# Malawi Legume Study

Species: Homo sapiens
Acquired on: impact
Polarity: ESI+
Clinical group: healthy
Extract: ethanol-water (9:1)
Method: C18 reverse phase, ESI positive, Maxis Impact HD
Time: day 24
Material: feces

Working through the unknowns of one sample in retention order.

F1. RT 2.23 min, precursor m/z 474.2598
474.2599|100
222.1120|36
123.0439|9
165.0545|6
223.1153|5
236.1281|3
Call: [M+H]+ of C25H35N3O6, probably Di-dihydrocaffeoyl spermidine, O=C(CCc1ccc(O)c(O)c1)NCCCCNCCCNC(=O)CCc1ccc(O)c(O)c1. Likely class: Phenols. (p = 0.81).
Chance of each structure for C25H35N3O6 [M+H]+: Di-dihydrocaffeoyl spermidine, O=C(CCc1ccc(O)c(O)c1)NCCCCNCCCNC(=O)CCc1ccc(O)c(O)c1: 0.81 | NCCCCN(CCCNC(=O)CCc1ccc(O)c(O)c1)C(=O)CCc1ccc(O)c(O)c1: 0.06 | NCCCNCCCCN(C(=O)CCc1ccc(O)c(O)c1)C(=O)CCc1ccc(O)c(O)c1: 0.03 | NCCCN(CCCCNC(=O)CCc1ccc(O)c(O)c1)C(=O)CCc1ccc(O)c(O)c1: 0.03 | none of these: 0.07
Assigned peaks: 474.2599 = C25H36N3O6+ precursor | 236.1281 = C13H18NO3+ (piece *CCCCNC(=O)CCc1ccc(O)c(O)c1) | 222.1120 = C12H16NO3+ (piece *CCCNC(=O)CCc1ccc(O)c(O)c1) | 165.0545 = C9H9O3+ (piece *C(=O)CCc1ccc(O)c(O)c1) | 123.0439 = C7H7O2+ (piece *Cc1ccc(O)c(O)c1)

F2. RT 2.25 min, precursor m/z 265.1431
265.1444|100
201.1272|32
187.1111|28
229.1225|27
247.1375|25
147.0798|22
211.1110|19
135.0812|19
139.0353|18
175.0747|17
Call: Ion C15H21O4+, likely [M+H]+ of C15H20O4; structure open.

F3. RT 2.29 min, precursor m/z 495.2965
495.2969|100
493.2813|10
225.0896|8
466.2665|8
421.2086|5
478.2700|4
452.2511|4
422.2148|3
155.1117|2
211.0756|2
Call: Ion C28H39N4O4+, likely [M+H]+ of C28H38N4O4; structure open. A better scan would help confirm this. (p = 0.91).
Assigned peaks: 495.2969 = C28H39N4O4+ precursor | 478.2700 = C28H36N3O4+ | 466.2665 = C27H36N3O4+ | 452.2511 = C26H34N3O4+ | 211.0756 = C14H11O2+

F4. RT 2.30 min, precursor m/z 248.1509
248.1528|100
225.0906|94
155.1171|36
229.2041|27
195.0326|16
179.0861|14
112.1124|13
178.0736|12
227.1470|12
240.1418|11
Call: By mass alone: 112.1124 C7H14N+.

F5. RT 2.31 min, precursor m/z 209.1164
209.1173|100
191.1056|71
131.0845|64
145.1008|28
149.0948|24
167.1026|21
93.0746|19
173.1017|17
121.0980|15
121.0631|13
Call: Best ion formula, uncertain: C12H17O3+.

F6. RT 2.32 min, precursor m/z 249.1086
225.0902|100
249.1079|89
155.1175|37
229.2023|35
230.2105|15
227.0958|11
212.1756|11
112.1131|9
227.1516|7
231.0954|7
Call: Best ion formula, uncertain: C12H18NaO4+. A better scan would help confirm this. Much of the strong signal is not assigned to this ion.

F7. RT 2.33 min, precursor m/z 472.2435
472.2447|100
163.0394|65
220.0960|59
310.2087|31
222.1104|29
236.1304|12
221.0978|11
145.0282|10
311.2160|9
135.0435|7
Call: [M+H]+ of C25H33N3O6; best candidate, uncertain: O=C(C=Cc1ccc(O)c(O)c1)NCCCNCCCCNC(=O)CCc1ccc(O)c(O)c1. Likely class: Phenols. (p = 0.60).
Chance of each structure for C25H33N3O6 [M+H]+: O=C(C=Cc1ccc(O)c(O)c1)NCCCNCCCCNC(=O)CCc1ccc(O)c(O)c1: 0.60 | none of these: 0.40
Assigned peaks: 472.2447 = C25H34N3O6+ precursor | 220.0960 = C12H14NO3+ | 163.0394 = C9H7O3+ | 145.0282 = C9H5O2+ | 135.0435 = C8H7O2+

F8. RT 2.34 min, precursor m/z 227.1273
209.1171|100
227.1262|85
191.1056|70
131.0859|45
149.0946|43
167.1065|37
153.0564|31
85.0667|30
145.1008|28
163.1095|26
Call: Tentatively 12-hydroxyjasmonic acid, O=C(O)CC1CCC(=O)C1CC=CCCO or a related isomer (C12H18O4, [M+H]+). (p = 0.68).
Chance of each structure for C12H18O4 [M+H]+: 12-hydroxyjasmonic acid, O=C(O)CC1CCC(=O)C1CC=CCCO: 0.44 | 4'-hydroxyjasmonic acid, CC(O)C=CCC1C(=O)CCC1CC(=O)O: 0.03 | none of these: 0.53
Assigned peaks: 227.1262 = C12H19O4+ precursor | 209.1171 = C12H17O3+ | 191.1056 = C12H15O2+ | 167.1065 = C10H15O2+ | 145.1008 = C11H13+ | 131.0859 = C10H11+

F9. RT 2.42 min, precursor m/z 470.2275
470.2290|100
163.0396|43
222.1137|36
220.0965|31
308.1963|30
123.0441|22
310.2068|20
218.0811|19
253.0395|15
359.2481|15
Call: Tentatively Di-caffeoyl-spermidine, O=C(C=Cc1ccc(O)c(O)c1)NCCCCNCCCNC(=O)C=Cc1ccc(O)c(O)c1 or a related isomer (C25H31N3O6, [M+H]+). (p = 0.57).
Chance of each structure for C25H31N3O6 [M+H]+: Di-caffeoyl-spermidine, O=C(C=Cc1ccc(O)c(O)c1)NCCCCNCCCNC(=O)C=Cc1ccc(O)c(O)c1: 0.08 | NCCCCN(CCCNC(=O)C=Cc1ccc(O)c(O)c1)C(=O)C=Cc1ccc(O)c(O)c1: 0.07 | none of these: 0.85
Assigned peaks: 470.2290 = C25H32N3O6+ precursor | 308.1963 = C16H26N3O3+ | 222.1137 = C12H16NO3+ | 220.0965 = C12H14NO3+ | 218.0811 = C12H12NO3+ | 163.0396 = C9H7O3+ | 123.0441 = C7H7O2+

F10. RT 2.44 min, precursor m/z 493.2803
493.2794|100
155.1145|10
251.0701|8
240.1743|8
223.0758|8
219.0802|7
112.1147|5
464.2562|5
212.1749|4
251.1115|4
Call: Composition C28H37N4O4+; not identified further. A better scan would help confirm this. (p = 0.95).
Assigned peaks: 493.2794 = C28H37N4O4+ precursor | 464.2562 = C27H34N3O4+ | 251.0701 = C16H11O3+ | 240.1743 = C17H22N+ | 223.0758 = C15H11O2+ | 219.0802 = C16H11O+ | 212.1749 = C11H22N3O+

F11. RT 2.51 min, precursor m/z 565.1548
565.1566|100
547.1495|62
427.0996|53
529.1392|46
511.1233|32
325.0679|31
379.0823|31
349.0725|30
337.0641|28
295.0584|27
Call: Composition C26H29O14+; not identified further. (p = 1.00).
Assigned peaks: 565.1566 = C26H29O14+ precursor | 511.1233 = C26H23O11+ | 427.0996 = C22H19O9+ | 337.0641 = C8H17O14+ | 295.0584 = C17H11O5+

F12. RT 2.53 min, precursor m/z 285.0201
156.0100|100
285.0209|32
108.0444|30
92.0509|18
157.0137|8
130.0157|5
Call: [M+H]+ of C10H9ClN4O2S; best candidate, uncertain: Sulfachloropyridazine, Nc1ccc(S(=O)(=O)Nc2ccc(Cl)nn2)cc1. Likely class: Benzene and substituted derivatives. A better scan would help confirm this. (p = 0.52).
Chance of each structure for C10H9ClN4O2S [M+H]+: Sulfachloropyridazine, Nc1ccc(S(=O)(=O)Nc2ccc(Cl)nn2)cc1: 0.52 | Sulfaclozine, Nc1ccc(S(=O)(=O)Nc2cncc(Cl)n2)cc1: 0.33 | none of these: 0.15
Assigned peaks: 285.0209 = C10H10ClN4O2S+ precursor | 130.0157 = C4H5ClN3+ | 108.0444 = C6H6NO+

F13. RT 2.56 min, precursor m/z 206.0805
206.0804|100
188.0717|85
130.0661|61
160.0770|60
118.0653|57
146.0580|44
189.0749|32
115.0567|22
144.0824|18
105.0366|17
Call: [M+H]+ of C11H11NO3, probably Indolelactic acid, O=C(O)C(O)Cc1c[nH]c2ccccc12. Likely class: Indoles and derivatives. A better scan would help confirm this. (p = 0.83).
Chance of each structure for C11H11NO3 [M+H]+: Indolelactic acid, O=C(O)C(O)Cc1c[nH]c2ccccc12: 0.83 | none of these: 0.17
Assigned peaks: 206.0804 = C11H12NO3+ precursor | 188.0717 = C11H10NO2+ | 160.0770 = C10H10NO+ | 130.0661 = C9H8N+ indolylmethyl (quinolinium) | 118.0653 = C8H8N+ (piece *c1c[nH]c2ccccc12)

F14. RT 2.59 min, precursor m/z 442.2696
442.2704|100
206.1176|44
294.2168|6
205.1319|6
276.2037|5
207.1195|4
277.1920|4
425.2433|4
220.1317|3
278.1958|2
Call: Ion C25H36N3O4+, likely [M+H]+ of C25H35N3O4; structure open. Likely class: Phenols. (p = 0.88).
Chance of each structure for C25H35N3O4 [M+H]+: NCCCCN(CCCNC(=O)CCc1ccc(O)cc1)C(=O)CCc1ccc(O)cc1 (in silico): 0.11 | O=C(CCc1ccc(O)cc1)NCCCCNCCCNC(=O)CCc1ccc(O)cc1 (in silico): 0.05 | none of these: 0.84
Assigned peaks: 442.2704 = C25H36N3O4+ precursor | 425.2433 = C25H33N2O4+ | 294.2168 = C16H28N3O2+ | 277.1920 = C16H25N2O2+ | 220.1317 = C13H18NO2+ | 206.1176 = C12H16NO2+

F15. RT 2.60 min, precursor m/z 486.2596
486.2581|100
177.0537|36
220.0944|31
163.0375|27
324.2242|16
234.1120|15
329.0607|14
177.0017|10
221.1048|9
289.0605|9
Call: Best ion formula, uncertain: C26H36N3O6+. (p = 0.77).
Assigned peaks: 486.2581 = C26H36N3O6+ precursor | 234.1120 = C13H16NO3+ | 177.0537 = C10H9O3+

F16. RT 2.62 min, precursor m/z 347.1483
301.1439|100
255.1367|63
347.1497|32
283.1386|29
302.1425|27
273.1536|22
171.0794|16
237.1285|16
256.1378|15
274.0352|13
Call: Ion C19H23O6+, likely [M+H]+ of C19H22O6; structure open. (p = 0.80).
Chance of each structure for C19H22O6 [M+H]+: Gibberellin A34-catabolite, C=C1CC23CC1CCC2C1=CC(=O)C(O)C(C)(C(=O)O)C1C3C(=O)O: 0.05 | C=C1CC23CC1(O)CCC2C12CCC(=O)C(C)(C(=O)O1)C2C3C(=O)O: 0.04 | CC1CC(=O)C2C(C(=O)O)CCCC2C12CC(c1ccoc1)OC2=O: 0.04 | none of these: 0.87
Assigned peaks: 347.1497 = C19H23O6+ precursor | 301.1439 = C18H21O4+ | 255.1367 = C17H19O2+ | 237.1285 = C17H17O+ | 171.0794 = C12H11O+

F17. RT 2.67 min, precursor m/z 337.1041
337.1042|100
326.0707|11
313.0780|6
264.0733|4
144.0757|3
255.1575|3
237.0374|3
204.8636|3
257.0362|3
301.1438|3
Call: Best ion formula, uncertain: C18H18NaO5+. Another ion of the same compound would help confirm this.

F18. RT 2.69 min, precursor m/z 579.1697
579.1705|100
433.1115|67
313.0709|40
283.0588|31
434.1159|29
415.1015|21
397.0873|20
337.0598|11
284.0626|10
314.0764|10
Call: Tentatively CC1OC(OC2C(CO)OC(c3c(O)cc(O)c4c(=O)cc(-c5ccc(O)cc5)oc34)C(O)C2O)C(O)C(O)C1O or a related isomer (C27H30O14, [M+H]+). Likely class: Flavonoids. (p = 0.51).
Assigned peaks: 579.1705 = C27H31O14+ precursor | 433.1115 = C21H21O10+ | 415.1015 = C21H19O9+ | 337.0598 = C8H17O14+ | 313.0709 = C17H13O6+ | 283.0588 = C16H11O5+

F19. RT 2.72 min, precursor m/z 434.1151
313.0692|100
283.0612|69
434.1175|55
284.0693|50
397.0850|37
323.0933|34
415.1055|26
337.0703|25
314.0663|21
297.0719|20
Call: Candidate ion formulas, none certain: C17H26NO8P2+ (score 0.11, explains 87%).

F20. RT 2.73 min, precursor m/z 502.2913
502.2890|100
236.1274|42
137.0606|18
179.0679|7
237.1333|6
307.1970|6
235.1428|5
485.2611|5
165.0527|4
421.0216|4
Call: Best ion formula, uncertain: C27H40N3O6+. (p = 0.55).
Assigned peaks: 502.2890 = C27H40N3O6+ precursor | 485.2611 = C27H37N2O6+ | 236.1274 = C13H18NO3+ | 235.1428 = C13H19N2O2+ | 137.0606 = C8H9O2+

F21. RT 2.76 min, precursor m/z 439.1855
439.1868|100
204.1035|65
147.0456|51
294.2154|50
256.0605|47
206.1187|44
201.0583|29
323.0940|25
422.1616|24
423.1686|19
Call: Best ion formula, uncertain: C24H27N2O6+. A better scan would help confirm this. (p = 0.73).
Assigned peaks: 439.1868 = C24H27N2O6+ precursor | 422.1616 = C24H24NO6+ | 256.0605 = C14H10NO4+ | 206.1187 = C12H16NO2+ | 204.1035 = C12H14NO2+

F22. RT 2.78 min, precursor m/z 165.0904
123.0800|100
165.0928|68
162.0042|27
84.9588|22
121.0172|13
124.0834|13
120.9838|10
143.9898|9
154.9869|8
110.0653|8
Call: Losses from the precursor: C2H2O to 123.0800. Candidate ion formulas, none certain: C10H13O2+ (score 0.10, explains 23%).

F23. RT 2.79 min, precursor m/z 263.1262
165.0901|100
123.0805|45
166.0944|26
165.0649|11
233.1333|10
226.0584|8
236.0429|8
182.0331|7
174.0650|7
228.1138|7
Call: Best ion formula, uncertain: C15H19O4+. A better scan would help confirm this. (p = 0.78).
Assigned peaks: 165.0901 = C10H13O2+ | 123.0805 = C8H11O+

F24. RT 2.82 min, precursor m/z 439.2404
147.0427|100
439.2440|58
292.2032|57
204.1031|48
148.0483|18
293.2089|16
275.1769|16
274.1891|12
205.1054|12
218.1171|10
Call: Best ion formula, uncertain: C25H32N3O4+. What was isolated is the M+1 isotope of that ion. (p = 0.57)

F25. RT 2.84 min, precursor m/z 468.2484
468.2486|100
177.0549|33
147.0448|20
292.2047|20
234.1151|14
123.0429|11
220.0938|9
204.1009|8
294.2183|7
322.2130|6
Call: Tentatively COc1cc(C=CC(=O)NCCCNCCCCNC(=O)C=Cc2ccc(O)cc2)ccc1O or a related isomer (C26H33N3O5, [M+H]+). (p = 0.51).
Chance of each structure for C26H33N3O5 [M+H]+: COc1cc(C=CC(=O)NCCCNCCCCNC(=O)C=Cc2ccc(O)cc2)ccc1O: 0.18 | COc1cc(C=CC(=O)NCCCCNCCCNC(=O)C=Cc2ccc(O)cc2)ccc1O: 0.11 | COc1cc(C=CC(=O)N(CCCN)CCCCNC(=O)C=Cc2ccc(O)cc2)ccc1O: 0.10 | COc1cc(C=CC(=O)N(CCCCN)CCCNC(=O)C=Cc2ccc(O)cc2)ccc1O: 0.09 | COc1cc(C=CC(=O)NCCCN(CCCCN)C(=O)C=Cc2ccc(O)cc2)ccc1O: 0.06 | none of these: 0.46
Assigned peaks: 468.2486 = C26H34N3O5+ precursor | 322.2130 = C17H28N3O3+ | 294.2183 = C16H28N3O2+ | 292.2047 = C21H26N+ | 220.0938 = C7H14N3O5+ | 204.1009 = C12H14NO2+ | 177.0549 = C10H9O3+ | 147.0448 = C9H7O2+

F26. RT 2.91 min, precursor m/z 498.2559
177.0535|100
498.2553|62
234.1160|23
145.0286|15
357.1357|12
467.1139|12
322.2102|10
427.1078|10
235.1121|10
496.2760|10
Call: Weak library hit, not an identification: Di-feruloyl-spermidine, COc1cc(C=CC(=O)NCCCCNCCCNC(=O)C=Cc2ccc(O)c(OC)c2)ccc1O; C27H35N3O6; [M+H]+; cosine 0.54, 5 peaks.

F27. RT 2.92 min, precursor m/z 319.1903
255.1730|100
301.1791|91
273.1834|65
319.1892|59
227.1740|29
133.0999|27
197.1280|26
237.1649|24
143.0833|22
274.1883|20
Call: Ion C19H27O4+, likely [M+H]+ of C19H26O4; structure open. (p = 0.78).
Assigned peaks: 319.1892 = C19H27O4+ precursor | 301.1791 = C19H25O3+ | 273.1834 = C18H25O2+ | 255.1730 = C18H23O+ | 237.1649 = C18H21+

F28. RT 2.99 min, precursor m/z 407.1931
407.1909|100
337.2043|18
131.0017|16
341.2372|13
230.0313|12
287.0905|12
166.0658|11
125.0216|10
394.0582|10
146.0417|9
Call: Best ion formula, uncertain: C22H28N2NaO4+. Another ion of the same compound would help confirm this.

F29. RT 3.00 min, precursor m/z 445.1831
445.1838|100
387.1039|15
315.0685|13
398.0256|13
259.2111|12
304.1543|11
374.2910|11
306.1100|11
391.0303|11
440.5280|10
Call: Best ion formula, uncertain: C22H30NaO8+. Another ion of the same compound would help confirm this.

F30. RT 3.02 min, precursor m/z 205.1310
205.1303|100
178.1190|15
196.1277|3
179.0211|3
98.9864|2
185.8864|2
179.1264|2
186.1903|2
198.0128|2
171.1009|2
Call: Composition C10H18N2NaO+; not identified further. A better scan would help confirm this.

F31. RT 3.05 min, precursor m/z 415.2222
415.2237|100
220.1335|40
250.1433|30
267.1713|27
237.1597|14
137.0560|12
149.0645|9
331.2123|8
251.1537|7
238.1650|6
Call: Ion C23H31N2O5+, likely [M+H]+ of C23H30N2O5; structure open. Likely class: Phenols. A better scan would help confirm this. (p = 0.92).
Chance of each structure for C23H30N2O5 [M+H]+: COc1cc(CCC(=O)NCCCCNC(=O)CCc2ccc(O)cc2)ccc1O (in silico): 0.18 | none of these: 0.82
Assigned peaks: 415.2237 = C23H31N2O5+ precursor | 267.1713 = C14H23N2O3+ | 251.1537 = C17H19N2+ | 250.1433 = C14H20NO3+ | 237.1597 = C13H21N2O2+ | 220.1335 = C13H18NO2+ | 137.0560 = C3H9N2O4+

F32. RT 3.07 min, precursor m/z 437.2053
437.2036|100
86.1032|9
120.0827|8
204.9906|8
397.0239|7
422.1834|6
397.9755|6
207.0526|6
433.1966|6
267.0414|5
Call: Best ion formula, uncertain: C23H30N2NaO5+. A better scan would help confirm this.

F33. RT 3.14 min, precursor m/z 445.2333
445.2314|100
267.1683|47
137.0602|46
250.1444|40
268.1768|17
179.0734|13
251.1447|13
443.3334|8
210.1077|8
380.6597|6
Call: Ion C24H33N2O6+, likely [M+H]+ of C24H32N2O6; structure open. (p = 0.72).
Chance of each structure for C24H32N2O6 [M+H]+: JBIR-94, COc1cc(CCC(=O)NCCCCNC(=O)CCc2ccc(O)c(OC)c2)ccc1O: 0.39 | none of these: 0.61
Assigned peaks: 445.2314 = C24H33N2O6+ precursor | 268.1768 = C11H26NO6+ | 251.1447 = C18H19O+ | 250.1444 = C14H20NO3+ | 137.0602 = C8H9O2+

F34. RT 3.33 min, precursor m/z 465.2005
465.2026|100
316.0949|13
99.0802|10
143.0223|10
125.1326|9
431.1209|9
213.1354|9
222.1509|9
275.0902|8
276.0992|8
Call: Composition C24H30N2NaO6+; not identified further. Another ion of the same compound would help confirm this.
